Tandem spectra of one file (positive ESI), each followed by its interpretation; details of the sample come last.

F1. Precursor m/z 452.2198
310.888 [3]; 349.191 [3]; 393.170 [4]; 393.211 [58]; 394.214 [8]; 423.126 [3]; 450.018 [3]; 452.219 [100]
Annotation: Tentative formulas, best first: C23H35NO6P+ 0.12. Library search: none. RT 160 s.

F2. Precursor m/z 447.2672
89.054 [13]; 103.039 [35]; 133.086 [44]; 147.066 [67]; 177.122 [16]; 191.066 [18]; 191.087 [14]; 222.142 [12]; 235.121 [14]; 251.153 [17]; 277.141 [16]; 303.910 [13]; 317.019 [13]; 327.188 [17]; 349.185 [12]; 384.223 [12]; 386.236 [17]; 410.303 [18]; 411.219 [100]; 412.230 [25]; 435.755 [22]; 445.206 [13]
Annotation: Precursor loses H2O + NH3 to 412.230. By mass alone: 133.086 C6H13O3+, 103.039 C4H7O3+. No formula scored well. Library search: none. RT 156 s.

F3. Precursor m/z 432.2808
87.043 [2]; 89.059 [35] [C4H9O2+ (*CCOCCO)]; 90.062 [2]; 131.070 [1]; 133.086 [35] [C6H13O3+ (*CCOCCOCCO)]; 134.089 [2]; 177.112 [16] [C8H17O4+ (*CCOCCOCCOCCO)]; 178.117 [3]; 221.138 [6] [C10H21O5+ (*CCOCCOCCOCCOCCO)]; 265.164 [3]; 327.201 [4]; 371.226 [4]; 415.254 [100] [C18H39O10+ (NH3 lost)]; 416.258 [20]; 417.260 [4]; 432.280 [33] [precursor]
Annotation: [M+NH4]+ of C18H38O10, probably Nonaethylene glycol, OCCOCCOCCOCCOCCOCCOCCOCCOCCO. RT 157 s.
Chance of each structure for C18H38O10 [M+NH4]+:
- Nonaethylene glycol, OCCOCCOCCOCCOCCOCCOCCOCCOCCO 0.87
- other 0.13

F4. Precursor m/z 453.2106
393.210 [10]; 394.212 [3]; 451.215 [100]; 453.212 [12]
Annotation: Best ion formula, uncertain: C18H38KO10+. This ion alone may not settle the call. Some main peaks are unassigned, so the spectrum may be mixed. RT 159 s.

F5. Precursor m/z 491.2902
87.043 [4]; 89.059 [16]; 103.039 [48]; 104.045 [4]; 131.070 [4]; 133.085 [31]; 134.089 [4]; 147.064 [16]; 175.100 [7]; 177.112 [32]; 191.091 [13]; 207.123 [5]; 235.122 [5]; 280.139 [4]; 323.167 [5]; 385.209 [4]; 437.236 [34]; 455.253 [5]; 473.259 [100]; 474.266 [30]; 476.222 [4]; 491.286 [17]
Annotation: Best ion formula, uncertain: C28H44O5P+. This spectrum alone may not be enough to confirm it. RT 165 s.

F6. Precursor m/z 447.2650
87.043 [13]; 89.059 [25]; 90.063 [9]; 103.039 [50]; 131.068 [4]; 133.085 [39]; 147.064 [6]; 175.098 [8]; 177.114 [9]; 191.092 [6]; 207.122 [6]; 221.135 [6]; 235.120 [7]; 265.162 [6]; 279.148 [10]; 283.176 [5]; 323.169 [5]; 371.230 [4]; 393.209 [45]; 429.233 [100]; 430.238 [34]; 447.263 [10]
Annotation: By mass alone: 103.039 C4H7O3+, 89.059 C4H9O2+, 87.043 C4H7O2+. No formula scored well. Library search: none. RT 159 s.

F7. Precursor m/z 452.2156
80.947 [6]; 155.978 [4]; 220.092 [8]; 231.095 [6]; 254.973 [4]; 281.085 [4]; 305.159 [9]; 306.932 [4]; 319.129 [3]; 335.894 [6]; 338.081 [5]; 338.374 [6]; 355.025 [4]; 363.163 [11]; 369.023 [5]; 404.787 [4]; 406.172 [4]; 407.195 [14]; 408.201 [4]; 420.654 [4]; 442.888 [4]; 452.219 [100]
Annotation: Precursor loses CH3NO to 407.195, C2H6O to 406.172. No formula scored well. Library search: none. RT 156 s.

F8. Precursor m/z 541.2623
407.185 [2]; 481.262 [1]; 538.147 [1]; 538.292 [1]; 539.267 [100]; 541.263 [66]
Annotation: Best ion formula, uncertain: C22H46KO12+. This ion alone may not settle the call. Some main peaks are unassigned, so the spectrum may be mixed. RT 169 s.

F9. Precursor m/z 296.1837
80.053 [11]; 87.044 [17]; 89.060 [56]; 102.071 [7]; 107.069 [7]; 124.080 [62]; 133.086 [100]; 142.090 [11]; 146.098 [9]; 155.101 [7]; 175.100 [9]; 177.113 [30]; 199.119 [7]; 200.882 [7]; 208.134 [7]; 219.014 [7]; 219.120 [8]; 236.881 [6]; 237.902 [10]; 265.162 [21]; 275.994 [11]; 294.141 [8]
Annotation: By mass alone: 89.060 C4H9O2+, 87.044 C4H7O2+. No formula scored well. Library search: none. RT 179 s.

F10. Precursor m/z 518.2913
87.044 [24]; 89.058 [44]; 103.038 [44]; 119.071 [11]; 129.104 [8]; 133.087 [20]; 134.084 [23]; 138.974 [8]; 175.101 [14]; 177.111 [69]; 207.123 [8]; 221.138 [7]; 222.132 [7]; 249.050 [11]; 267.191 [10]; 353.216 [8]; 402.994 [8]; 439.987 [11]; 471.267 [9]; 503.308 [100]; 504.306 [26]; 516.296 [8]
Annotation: By mass alone: 103.038 C4H7O3+, 87.044 C4H7O2+. No formula scored well. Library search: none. RT 172 s.

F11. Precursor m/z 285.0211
89.061 [2]; 92.031 [4]; 92.051 [14]; 108.043 [29] [C4H4N4+•]; 109.048 [2]; 110.063 [2]; 154.025 [3]; 155.981 [1]; 156.011 [100] [C6H6NO2S+]; 157.010 [2]; 158.018 [2]; 191.964 [3]; 219.044 [2]; 221.036 [1]; 225.887 [2]; 226.079 [1]; 230.914 [2]; 261.113 [2]; 262.969 [3]; 263.041 [3]; 283.141 [2]; 285.018 [29] [precursor]
Annotation: The ion is C10H10ClN4O2S+. A better scan would help confirm this. RT 168 s.

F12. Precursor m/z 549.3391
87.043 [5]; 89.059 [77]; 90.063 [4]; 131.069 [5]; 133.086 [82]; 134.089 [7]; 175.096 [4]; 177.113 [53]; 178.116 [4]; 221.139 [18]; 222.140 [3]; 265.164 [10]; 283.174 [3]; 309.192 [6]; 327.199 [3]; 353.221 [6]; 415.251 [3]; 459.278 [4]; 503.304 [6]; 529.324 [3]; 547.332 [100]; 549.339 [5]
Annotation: By mass alone: 89.059 C4H9O2+, 87.043 C4H7O2+. No formula scored well. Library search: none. RT 175 s.

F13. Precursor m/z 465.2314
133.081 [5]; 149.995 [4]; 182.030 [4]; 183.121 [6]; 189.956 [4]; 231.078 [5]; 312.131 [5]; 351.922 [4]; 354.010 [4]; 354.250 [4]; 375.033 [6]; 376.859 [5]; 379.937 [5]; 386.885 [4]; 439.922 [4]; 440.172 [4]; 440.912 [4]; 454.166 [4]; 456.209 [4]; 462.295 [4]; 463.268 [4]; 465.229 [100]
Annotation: Best ion formula, uncertain: C19H38NaO11+. This ion alone may not settle the call. RT 173 s.

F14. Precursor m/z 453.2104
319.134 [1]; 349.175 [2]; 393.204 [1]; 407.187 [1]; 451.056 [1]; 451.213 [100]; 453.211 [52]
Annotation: The ion is C18H38KO10+. This ion alone may not settle the call. Some main peaks are unassigned, so the spectrum may be mixed. RT 157 s.

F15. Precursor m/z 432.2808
87.043 [2]; 89.059 [30] [C4H9O2+ (*CCOCCO)]; 90.062 [1]; 131.069 [2]; 133.086 [33] [C6H13O3+ (*CCOCCOCCO)]; 134.089 [2]; 177.112 [16] [C8H17O4+ (*CCOCCOCCOCCO)]; 178.117 [2]; 221.138 [5] [C10H21O5+ (*CCOCCOCCOCCOCCO)]; 265.164 [3]; 283.174 [2]; 309.193 [1]; 327.199 [2]; 371.226 [3]; 415.253 [100] [C18H39O10+ (NH3 lost)]; 416.257 [17]; 417.258 [3]; 432.281 [35] [precursor]
Annotation: [M+NH4]+ of C18H38O10, probably Nonaethylene glycol, OCCOCCOCCOCCOCCOCCOCCOCCOCCO. RT 158 s.
Chance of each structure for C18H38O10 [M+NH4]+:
- Nonaethylene glycol, OCCOCCOCCOCCOCCOCCOCCOCCOCCO 0.87
- other 0.13

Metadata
Source: Homo sapiens
Instrument: maXis impact HD
Study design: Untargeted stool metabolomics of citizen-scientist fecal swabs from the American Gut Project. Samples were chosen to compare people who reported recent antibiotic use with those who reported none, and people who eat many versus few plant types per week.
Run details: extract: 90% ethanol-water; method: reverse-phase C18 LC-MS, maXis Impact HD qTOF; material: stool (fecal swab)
Project: American Gut Phase 1 - Metabolomics
